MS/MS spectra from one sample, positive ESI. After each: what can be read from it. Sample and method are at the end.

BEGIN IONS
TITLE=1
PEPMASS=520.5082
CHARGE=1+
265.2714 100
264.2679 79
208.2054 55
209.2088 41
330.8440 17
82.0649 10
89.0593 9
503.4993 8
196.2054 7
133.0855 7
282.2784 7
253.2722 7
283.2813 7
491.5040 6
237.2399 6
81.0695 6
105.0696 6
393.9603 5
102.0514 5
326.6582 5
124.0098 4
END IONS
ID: Tentative composition C34H66NO2+. Some main peaks are unassigned, so the spectrum may be mixed. Eluted at 7.8 min. Collision energy 35.

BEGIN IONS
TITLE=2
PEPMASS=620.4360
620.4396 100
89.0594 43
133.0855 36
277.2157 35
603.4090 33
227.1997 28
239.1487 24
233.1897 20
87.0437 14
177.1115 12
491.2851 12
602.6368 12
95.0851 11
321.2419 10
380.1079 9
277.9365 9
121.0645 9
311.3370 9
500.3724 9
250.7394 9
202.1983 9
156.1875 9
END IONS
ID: Losses from the precursor: NH3 to 603.4090. Candidate ion formulas, none certain: C32H62NO10+ (score 0.88, explains 77%). Top candidate: [M+NH4]+ of C32H58O10. Assuming C32H62NO10+: fragments: 277.2157 C18H29O2+, 89.0594 C4H9O2+. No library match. Eluted at 7.8 min. Collision energy 35.

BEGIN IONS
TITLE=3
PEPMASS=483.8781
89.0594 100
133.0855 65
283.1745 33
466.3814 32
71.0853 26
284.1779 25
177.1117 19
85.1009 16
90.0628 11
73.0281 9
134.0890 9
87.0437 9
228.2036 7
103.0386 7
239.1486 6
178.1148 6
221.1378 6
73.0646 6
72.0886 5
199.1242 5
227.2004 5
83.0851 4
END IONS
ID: Small ions: 89.0594 C4H9O2+, 87.0437 C4H7O2+, 85.1009 C6H13+, 73.0281 C3H5O2+, 71.0853 C5H11+. Often a marker: 89.0594 (polyethylene glycol unit); isomers are possible. Formula: undetermined. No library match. The spectrum may be mixed. Eluted at 7.8 min. Collision energy 35.

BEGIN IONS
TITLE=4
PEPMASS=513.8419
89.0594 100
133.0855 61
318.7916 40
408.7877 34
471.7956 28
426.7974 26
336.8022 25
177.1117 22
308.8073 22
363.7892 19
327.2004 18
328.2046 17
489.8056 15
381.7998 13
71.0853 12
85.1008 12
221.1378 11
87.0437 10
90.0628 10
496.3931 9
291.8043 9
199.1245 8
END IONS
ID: Small ions: 89.0594 C4H9O2+, 87.0437 C4H7O2+, 85.1008 C6H13+, 71.0853 C5H11+. Often a marker: 89.0594 (polyethylene glycol unit); isomers are possible. Formula: undetermined. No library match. The spectrum may be mixed. Eluted at 7.8 min. Collision energy 35.

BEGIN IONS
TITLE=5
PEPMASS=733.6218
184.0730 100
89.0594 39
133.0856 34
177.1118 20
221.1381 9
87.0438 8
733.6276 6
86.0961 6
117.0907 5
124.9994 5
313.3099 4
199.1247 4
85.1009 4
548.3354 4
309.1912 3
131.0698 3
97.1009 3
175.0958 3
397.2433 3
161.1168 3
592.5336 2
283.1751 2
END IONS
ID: Ion C41H86N2O6P+, likely [M+H]+ of C41H85N2O6P; structure open. This scan alone may not settle the call. Estimated probability 0.91. The spectrum may be mixed. Eluted at 7.8 min. Collision energy 35.

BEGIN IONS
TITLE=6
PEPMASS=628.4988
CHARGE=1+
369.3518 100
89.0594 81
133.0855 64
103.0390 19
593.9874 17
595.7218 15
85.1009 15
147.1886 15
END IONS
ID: Ion C32H70NO10+, likely [M+NH4]+ of C32H66O10; structure open. Estimated probability 0.72. Eluted at 7.8 min. Collision energy 35.
Possible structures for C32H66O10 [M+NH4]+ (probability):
- CCCCCCCCCCCCCCOCCOCCOCCOCCOCCOCCOCCOCCOCCO: 0.43
- CCCCCCCCOCCOCCOCCOCCOCCOCCOCCOCCOCCOCCCCCC: 0.04
- CCCCCCCOCCOCCOCCOCCOCCOCCOCCOCCOCCOCCCCCCC: 0.04
- not listed: 0.49

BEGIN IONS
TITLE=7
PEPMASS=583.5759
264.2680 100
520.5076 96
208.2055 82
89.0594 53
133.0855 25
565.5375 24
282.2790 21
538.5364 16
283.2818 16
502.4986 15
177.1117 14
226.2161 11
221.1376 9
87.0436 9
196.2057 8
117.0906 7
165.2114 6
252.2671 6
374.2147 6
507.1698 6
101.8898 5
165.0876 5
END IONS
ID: Fragments: 520.5076 C34H66NO2+, 282.2790 C18H36NO+, 264.2680 C18H34N+, 226.2161 C14H28NO+, 208.2055 C14H26N+, 87.0436 C4H7O2+. Tentatively the lipid Cer 36:1;O2 (C36H71NO3, [M+NH4]+). Estimated probability 0.58. The spectrum may be mixed. Eluted at 7.8 min. Collision energy 35.

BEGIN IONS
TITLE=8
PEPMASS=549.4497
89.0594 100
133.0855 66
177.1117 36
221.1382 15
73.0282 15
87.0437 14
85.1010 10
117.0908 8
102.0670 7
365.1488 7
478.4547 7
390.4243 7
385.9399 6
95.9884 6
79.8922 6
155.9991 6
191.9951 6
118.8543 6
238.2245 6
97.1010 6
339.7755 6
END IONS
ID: Tentative composition C34H61O5+. This ion alone may not settle the call. Estimated probability 0.67. The spectrum may be mixed. Eluted at 7.8 min. Collision energy 35.

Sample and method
Species: Homo sapiens
MS platform: Obitrap ID-X Tribrid
Clinical group: deceased body donor
Method: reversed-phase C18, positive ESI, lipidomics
Decomposition stage: Skeletonised
Time: 219 days post-mortem
Material: tibial bone
Data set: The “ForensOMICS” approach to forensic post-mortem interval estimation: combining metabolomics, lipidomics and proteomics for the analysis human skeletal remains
